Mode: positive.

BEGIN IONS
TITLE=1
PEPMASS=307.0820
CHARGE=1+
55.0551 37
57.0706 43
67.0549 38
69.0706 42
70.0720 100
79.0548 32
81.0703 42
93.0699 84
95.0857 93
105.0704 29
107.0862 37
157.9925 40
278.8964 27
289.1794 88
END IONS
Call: Fragments with one fitting formula: 95.0857 C7H11+, 93.0699 C7H9+, 81.0703 C6H9+, 69.0706 C5H9+, 57.0706 C4H9+. Eluted at 324 s.

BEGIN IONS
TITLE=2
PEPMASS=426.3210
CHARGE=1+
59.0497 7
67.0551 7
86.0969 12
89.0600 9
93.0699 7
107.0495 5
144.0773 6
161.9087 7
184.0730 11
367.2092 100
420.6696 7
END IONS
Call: The ion is C24H44NO5+. This scan alone may not settle the call. Eluted at 326 s.

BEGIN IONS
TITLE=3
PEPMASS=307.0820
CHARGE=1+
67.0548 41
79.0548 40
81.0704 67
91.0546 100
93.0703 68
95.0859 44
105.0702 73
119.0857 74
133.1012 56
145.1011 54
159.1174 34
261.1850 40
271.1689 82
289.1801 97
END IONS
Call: Best ion formula, uncertain: C16H11N4O3+. This spectrum alone may not be enough to confirm it. Eluted at 330 s.

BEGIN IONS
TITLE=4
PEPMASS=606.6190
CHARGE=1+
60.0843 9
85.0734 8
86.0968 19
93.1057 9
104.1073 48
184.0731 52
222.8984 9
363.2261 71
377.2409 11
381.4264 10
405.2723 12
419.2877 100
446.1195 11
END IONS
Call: Fragments with one fitting formula: 104.1073 C5H14NO+, 86.0968 C5H12N+. Possible markers: 104.1073 (choline). Eluted at 327 s.

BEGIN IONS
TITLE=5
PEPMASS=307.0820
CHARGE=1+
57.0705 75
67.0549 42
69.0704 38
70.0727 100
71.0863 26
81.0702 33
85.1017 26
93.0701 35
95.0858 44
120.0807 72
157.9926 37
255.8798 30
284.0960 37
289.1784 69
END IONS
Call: Fragments with one fitting formula: 95.0858 C7H11+, 93.0701 C7H9+, 69.0704 C5H9+, 67.0549 C5H7+, 57.0705 C4H9+. Eluted at 326 s.

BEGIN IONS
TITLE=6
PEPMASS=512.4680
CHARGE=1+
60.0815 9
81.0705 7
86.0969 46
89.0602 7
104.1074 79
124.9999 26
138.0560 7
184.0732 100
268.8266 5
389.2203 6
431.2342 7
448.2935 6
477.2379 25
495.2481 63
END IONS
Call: Fragments with one fitting formula: 104.1074 C5H14NO+, 89.0602 C4H9O2+, 86.0969 C5H12N+, 81.0705 C6H9+, 60.0815 C3H10N+. Possible markers: 104.1074 (choline). Eluted at 321 s.

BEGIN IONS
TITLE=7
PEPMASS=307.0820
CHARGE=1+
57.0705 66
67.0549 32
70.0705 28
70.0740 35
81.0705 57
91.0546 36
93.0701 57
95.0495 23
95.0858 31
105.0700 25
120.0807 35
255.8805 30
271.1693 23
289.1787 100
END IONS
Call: Fragments with one fitting formula: 93.0701 C7H9+, 91.0546 C7H7+, 81.0705 C6H9+, 67.0549 C5H7+, 57.0705 C4H9+. Possible markers: 91.0546 (benzyl or tropylium). Eluted at 327 s.

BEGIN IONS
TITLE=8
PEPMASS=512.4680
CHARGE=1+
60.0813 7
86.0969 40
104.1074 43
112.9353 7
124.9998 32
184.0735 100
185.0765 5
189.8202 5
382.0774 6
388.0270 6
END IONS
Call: Fragments with one fitting formula: 104.1074 C5H14NO+, 86.0969 C5H12N+, 60.0813 C3H10N+. Possible markers: 104.1074 (choline). Eluted at 331 s.

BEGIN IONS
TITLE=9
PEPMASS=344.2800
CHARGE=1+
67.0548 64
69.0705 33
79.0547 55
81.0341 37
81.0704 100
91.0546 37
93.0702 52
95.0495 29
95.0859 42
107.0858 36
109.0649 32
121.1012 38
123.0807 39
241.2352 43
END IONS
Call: Assigned ions: 81.0704 C6H9+, 79.0547 C6H7+, 67.0548 C5H7+. Best ion formula, uncertain: C19H38NO4+. Eluted at 324 s.

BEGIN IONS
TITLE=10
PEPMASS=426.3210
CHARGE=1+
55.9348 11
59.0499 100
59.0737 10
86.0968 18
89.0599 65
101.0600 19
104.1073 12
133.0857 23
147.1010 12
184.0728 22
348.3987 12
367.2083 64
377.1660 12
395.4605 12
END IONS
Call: Best ion formula, uncertain: C24H44NO5+. Eluted at 321 s.

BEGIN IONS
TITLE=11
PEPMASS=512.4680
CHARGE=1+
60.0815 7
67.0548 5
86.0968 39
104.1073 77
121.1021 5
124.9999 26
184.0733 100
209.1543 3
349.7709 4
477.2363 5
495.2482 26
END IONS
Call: Fragments with one fitting formula: 121.1021 C9H13+, 104.1073 C5H14NO+, 86.0968 C5H12N+, 67.0548 C5H7+, 60.0815 C3H10N+. Possible markers: 104.1073 (choline). Eluted at 325 s.

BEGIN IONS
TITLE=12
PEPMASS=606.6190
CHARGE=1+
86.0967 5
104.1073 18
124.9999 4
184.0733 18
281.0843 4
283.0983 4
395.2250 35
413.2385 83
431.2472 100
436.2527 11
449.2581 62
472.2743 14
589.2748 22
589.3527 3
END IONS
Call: Fragments with one fitting formula: 104.1073 C5H14NO+, 86.0967 C5H12N+. Possible markers: 104.1073 (choline). Eluted at 331 s.

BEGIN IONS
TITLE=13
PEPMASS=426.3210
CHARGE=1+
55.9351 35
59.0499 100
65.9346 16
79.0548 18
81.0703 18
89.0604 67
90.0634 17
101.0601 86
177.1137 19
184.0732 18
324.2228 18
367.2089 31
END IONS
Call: Likely cholic acid, CC(CCC(=O)O)C1CCC2C3C(O)CC4CC(O)CCC4(C)C3CC(O)C12C or a close isomer (C24H40O5, [M+NH4]+). Likely class: Steroids and steroid derivatives. This scan alone may not settle the call. Eluted at 322 s.
Possible structures for C24H40O5 [M+NH4]+ (probability): 0.40 cholic acid, CC(CCC(=O)O)C1CCC2C3C(O)CC4CC(O)CCC4(C)C3CC(O)C12C; 0.06 1,3,12-Trihydroxycholan-24-oic acid, CC(CCC(=O)O)C1CCC2C3CCC4CC(O)CC(O)C4(C)C3CC(O)C12C; 0.05 Cygnocholic acid, CC(CCC(=O)O)C1CC(O)C2C3C(O)CC4CC(O)CCC4(C)C3CCC12C; 0.05 CC(CCC(=O)O)C1C(O)CC2C3C(O)CC4CCCCC4(C)C3CC(O)C21C; 0.05 avicholic acid, CC(CCC(=O)O)C1C(O)CC2C3C(O)CC4CC(O)CCC4(C)C3CCC21C; 0.39 not listed

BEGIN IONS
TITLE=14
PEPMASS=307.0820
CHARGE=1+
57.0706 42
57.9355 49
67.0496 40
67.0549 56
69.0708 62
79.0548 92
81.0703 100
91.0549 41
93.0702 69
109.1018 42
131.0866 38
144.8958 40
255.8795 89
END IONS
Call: Best ion formula, uncertain: C16H11N4O3+. This spectrum alone may not be enough to confirm it. Eluted at 323 s.

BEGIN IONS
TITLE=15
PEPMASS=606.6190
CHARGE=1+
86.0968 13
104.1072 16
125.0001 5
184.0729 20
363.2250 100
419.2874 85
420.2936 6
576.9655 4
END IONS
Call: Fragments with one fitting formula: 104.1072 C5H14NO+, 86.0968 C5H12N+. Possible markers: 104.1072 (choline). Eluted at 328 s.

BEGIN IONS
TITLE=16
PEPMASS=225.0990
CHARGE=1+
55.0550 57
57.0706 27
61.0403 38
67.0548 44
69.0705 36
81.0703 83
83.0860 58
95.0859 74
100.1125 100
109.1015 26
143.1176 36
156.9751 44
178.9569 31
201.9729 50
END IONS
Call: Fragments with one fitting formula: 100.1125 C6H14N+, 95.0859 C7H11+, 83.0860 C6H11+, 81.0703 C6H9+, 55.0550 C4H7+. Eluted at 326 s.

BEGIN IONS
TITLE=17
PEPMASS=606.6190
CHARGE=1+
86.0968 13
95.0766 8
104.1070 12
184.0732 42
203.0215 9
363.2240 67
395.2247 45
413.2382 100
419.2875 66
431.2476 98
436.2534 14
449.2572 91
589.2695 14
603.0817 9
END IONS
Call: Fragments with one fitting formula: 104.1070 C5H14NO+, 86.0968 C5H12N+. Eluted at 329 s.

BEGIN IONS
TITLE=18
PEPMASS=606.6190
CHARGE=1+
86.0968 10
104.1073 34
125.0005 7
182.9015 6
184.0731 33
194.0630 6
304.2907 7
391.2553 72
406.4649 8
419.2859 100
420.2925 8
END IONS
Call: Fragments with one fitting formula: 104.1073 C5H14NO+, 86.0968 C5H12N+. Possible markers: 104.1073 (choline). Eluted at 324 s.

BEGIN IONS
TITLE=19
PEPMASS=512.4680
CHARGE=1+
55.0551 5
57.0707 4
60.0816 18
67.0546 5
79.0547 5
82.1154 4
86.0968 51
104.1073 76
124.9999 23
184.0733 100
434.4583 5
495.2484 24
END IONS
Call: Fragments with one fitting formula: 104.1073 C5H14NO+, 86.0968 C5H12N+, 79.0547 C6H7+, 60.0816 C3H10N+, 55.0551 C4H7+. Possible markers: 104.1073 (choline). Eluted at 322 s.

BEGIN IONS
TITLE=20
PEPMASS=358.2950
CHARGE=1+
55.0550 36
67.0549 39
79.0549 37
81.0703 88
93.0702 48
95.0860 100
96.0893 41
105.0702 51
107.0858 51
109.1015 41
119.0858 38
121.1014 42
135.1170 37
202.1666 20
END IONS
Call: Best ion formula, uncertain: C20H40NO4+. This scan alone may not settle the call. Eluted at 329 s.

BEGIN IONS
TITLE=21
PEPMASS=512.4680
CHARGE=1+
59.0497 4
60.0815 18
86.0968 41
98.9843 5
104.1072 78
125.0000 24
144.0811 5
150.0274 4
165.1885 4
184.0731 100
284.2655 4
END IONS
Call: Fragments with one fitting formula: 144.0811 C10H10N+, 104.1072 C5H14NO+, 86.0968 C5H12N+, 60.0815 C3H10N+. Possible markers: 104.1072 (choline). Eluted at 329 s.

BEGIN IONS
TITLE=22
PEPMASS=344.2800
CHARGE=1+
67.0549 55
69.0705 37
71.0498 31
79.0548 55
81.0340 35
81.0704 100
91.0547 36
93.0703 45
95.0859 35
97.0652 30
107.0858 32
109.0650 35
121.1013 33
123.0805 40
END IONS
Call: Best ion formula, uncertain: C19H38NO4+. Eluted at 322 s.

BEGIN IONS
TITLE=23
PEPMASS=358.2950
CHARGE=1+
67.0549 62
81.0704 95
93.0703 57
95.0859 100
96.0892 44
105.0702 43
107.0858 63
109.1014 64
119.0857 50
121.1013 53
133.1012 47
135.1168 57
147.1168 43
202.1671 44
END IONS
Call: Best ion formula, uncertain: C20H40NO4+. This scan alone may not settle the call. Eluted at 330 s.

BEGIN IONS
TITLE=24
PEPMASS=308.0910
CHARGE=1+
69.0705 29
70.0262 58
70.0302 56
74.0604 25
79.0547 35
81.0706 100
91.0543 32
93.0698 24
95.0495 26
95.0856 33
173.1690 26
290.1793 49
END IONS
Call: Fragments with one fitting formula: 95.0856 C7H11+, 91.0543 C7H7+, 81.0706 C6H9+, 79.0547 C6H7+, 70.0302 C3H4NO+. Possible markers: 91.0543 (benzyl or tropylium). Eluted at 331 s.

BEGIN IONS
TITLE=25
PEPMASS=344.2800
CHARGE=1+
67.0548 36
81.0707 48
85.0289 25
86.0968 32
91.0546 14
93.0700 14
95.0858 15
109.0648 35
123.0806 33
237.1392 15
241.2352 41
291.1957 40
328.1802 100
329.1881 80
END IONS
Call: Best ion formula, uncertain: C19H38NO4+. Eluted at 326 s.

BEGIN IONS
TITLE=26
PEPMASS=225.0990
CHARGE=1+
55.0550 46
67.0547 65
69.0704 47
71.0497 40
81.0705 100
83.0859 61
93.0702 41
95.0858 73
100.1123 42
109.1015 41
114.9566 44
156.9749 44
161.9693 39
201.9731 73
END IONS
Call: Fragments with one fitting formula: 95.0858 C7H11+, 83.0859 C6H11+, 81.0705 C6H9+, 69.0704 C5H9+, 67.0547 C5H7+. Eluted at 324 s.

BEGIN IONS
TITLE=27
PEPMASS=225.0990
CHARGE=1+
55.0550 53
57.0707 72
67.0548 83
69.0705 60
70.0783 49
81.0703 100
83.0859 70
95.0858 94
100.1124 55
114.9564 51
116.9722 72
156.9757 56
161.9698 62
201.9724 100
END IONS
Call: Fragments with one fitting formula: 95.0858 C7H11+, 83.0859 C6H11+, 81.0703 C6H9+, 67.0548 C5H7+, 57.0707 C4H9+. Eluted at 327 s.

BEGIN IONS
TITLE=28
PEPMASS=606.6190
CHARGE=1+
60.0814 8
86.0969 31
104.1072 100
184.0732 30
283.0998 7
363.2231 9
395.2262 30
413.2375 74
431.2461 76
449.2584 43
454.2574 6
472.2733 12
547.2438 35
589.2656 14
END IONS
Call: Fragments with one fitting formula: 104.1072 C5H14NO+, 86.0969 C5H12N+, 60.0814 C3H10N+. Possible markers: 104.1072 (choline). Eluted at 332 s.

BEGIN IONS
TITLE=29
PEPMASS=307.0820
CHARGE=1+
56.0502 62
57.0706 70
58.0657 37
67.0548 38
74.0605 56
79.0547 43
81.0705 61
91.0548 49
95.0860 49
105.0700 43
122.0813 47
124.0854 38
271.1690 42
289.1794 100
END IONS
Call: Best ion formula, uncertain: C15H15O7+. This spectrum alone may not be enough to confirm it. Eluted at 331 s.

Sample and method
Source: Papio
MS platform: Q Exactive
Study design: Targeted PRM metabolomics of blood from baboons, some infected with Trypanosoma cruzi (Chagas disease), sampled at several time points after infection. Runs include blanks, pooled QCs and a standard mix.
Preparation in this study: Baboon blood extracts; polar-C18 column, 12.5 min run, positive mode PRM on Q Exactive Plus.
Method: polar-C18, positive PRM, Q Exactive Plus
Material: blood
Dataset: Massive UTEP BB Pos PRM 04192019
Accession: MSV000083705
